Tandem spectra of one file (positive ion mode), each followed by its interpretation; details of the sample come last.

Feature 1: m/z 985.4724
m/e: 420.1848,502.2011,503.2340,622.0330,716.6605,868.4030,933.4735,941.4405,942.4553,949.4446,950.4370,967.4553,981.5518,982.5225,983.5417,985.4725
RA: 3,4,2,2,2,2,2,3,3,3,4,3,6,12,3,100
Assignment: Losses from the precursor: H2O to 967.4553, H2O + NH3 to 950.4370, 2 H2O to 949.4446, HNCO to 942.4553. It comes off at 172 s.

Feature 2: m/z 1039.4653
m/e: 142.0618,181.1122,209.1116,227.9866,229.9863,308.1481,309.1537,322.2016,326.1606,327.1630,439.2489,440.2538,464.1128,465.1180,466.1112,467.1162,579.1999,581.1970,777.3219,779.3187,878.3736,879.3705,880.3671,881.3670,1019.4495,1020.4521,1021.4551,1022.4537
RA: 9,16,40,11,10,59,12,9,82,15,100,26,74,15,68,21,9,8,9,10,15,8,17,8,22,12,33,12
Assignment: Losses from the precursor: H2O to 1021.4551, HF to 1019.4495. It comes off at 204 s.

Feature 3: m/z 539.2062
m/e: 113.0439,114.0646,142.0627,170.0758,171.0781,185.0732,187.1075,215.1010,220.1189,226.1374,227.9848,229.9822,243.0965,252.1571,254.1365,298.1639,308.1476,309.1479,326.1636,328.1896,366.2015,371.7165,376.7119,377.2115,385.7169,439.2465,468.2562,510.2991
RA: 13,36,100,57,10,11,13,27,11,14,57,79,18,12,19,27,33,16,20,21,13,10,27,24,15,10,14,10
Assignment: Losses from the precursor: C12H20O10 to 215.1010. It comes off at 212 s.

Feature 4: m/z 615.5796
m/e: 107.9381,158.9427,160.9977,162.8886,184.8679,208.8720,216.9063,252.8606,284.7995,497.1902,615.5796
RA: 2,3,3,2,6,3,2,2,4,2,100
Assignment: Likely inorganic or metal-containing ion. A better scan would help confirm this. Confidence 0.75. It comes off at 548 s.

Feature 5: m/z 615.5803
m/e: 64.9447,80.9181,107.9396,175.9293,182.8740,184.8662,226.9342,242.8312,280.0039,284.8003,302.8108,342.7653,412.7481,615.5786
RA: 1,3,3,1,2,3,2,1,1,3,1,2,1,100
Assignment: Likely inorganic or metal-containing ion. A better scan would help confirm this. Confidence 0.76. It comes off at 551 s.

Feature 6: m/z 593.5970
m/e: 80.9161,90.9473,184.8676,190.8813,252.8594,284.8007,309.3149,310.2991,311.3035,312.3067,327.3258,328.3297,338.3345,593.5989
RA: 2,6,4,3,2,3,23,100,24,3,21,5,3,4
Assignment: Formula candidates: C38H77N2O2+ (score 0.48, explains 59%). It comes off at 551 s.

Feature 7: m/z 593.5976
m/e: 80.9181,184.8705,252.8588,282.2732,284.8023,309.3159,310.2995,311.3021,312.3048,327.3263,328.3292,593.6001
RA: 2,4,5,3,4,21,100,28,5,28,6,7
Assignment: Formula candidates: C38H77N2O2+ (score 0.52, explains 59%). The first would be C38H76N2O2 as [M+H]+. Assuming C38H77N2O2+: assigned ions: 327.3263 C21H43O2+, 309.3159 C21H41O+. It comes off at 553 s.

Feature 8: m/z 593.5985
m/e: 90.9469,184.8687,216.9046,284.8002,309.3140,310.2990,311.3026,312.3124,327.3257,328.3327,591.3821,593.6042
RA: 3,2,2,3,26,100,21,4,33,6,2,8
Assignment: Formula candidates: C38H77N2O2+ (score 0.58, explains 66%). The first would be C38H76N2O2 as [M+H]+. Assuming C38H77N2O2+: peaks explained: 327.3257 C21H43O2+, 309.3140 C21H41O+. It comes off at 555 s.

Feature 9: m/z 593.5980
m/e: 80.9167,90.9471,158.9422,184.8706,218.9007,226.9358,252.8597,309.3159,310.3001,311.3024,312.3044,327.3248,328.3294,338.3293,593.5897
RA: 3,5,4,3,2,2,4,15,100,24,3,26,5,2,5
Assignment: Formula candidates: C38H77N2O2+ (score 0.49, explains 57%). It comes off at 556 s.

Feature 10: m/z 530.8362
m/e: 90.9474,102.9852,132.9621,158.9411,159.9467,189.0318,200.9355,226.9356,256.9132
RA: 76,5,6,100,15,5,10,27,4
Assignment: Likely inorganic or metal-containing ion. Confidence 0.80. It comes off at 577 s.

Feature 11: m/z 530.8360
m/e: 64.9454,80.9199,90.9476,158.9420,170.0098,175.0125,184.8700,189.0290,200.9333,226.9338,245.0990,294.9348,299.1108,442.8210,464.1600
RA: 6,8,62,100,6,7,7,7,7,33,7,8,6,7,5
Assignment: Likely inorganic or metal-containing ion. Confidence 0.80. It comes off at 579 s.

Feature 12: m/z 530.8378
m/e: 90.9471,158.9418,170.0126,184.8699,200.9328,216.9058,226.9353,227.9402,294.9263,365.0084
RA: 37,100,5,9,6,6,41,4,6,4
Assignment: Likely inorganic or metal-containing ion. Confidence 0.80. It comes off at 583 s.

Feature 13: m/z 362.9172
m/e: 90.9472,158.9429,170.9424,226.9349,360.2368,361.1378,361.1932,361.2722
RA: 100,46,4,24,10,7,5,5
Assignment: Likely inorganic or metal-containing ion. Confidence 0.80. It comes off at 587 s.

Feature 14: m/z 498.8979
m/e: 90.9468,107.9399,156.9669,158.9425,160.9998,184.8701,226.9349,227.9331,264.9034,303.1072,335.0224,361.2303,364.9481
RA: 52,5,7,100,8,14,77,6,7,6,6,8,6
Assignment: Likely inorganic or metal-containing ion. Confidence 0.80. It comes off at 589 s.

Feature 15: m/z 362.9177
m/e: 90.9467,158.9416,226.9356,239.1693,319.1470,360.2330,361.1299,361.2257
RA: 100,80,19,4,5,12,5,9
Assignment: Likely inorganic or metal-containing ion. Confidence 0.80. It comes off at 590 s.

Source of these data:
Sample origin: Cyanobacteria
MS platform: maXis
Study design: Cyanobacteria crude extracts and solid-phase extraction (SPE) fractions were analysed by LC-MS/MS for molecular networking. The runs include extracts, fractions, pooled QC and methanol blanks, with no designed comparison between conditions.
Preparation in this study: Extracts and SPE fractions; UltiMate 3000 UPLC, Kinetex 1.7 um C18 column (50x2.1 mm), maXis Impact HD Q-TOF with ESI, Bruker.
Method: C18 reversed phase, ESI, maXis Q-TOF
Title: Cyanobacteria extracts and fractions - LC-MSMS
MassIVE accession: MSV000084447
